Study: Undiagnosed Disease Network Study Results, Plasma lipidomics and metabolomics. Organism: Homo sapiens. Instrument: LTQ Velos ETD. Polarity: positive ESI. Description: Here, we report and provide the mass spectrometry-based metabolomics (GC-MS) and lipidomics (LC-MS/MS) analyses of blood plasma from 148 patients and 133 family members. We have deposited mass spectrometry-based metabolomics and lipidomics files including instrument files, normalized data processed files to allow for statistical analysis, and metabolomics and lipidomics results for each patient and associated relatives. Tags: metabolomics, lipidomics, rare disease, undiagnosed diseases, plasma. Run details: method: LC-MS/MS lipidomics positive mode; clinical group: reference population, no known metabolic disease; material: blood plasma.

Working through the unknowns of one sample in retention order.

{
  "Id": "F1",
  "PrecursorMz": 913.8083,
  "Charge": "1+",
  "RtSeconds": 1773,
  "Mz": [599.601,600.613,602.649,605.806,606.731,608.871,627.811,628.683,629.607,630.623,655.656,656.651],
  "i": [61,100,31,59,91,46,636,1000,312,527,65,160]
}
Ion formula probably C57H108NaO6+. The selected precursor is its M+2 isotope peak.

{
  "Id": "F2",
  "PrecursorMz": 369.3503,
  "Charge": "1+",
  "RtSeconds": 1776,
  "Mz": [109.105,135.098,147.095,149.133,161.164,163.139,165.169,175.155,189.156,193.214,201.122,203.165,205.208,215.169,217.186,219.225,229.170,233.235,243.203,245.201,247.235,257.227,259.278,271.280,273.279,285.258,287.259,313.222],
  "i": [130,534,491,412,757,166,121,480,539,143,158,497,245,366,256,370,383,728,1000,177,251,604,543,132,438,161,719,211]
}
Ion formula C27H45+; adduct and structure open. This scan alone may not settle the call. Some main peaks are unassigned, so the spectrum may be mixed.

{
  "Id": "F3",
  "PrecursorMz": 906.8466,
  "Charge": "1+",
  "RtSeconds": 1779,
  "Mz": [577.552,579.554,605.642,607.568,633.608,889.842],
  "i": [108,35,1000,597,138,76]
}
Ion formula probably C57H112NO6+.
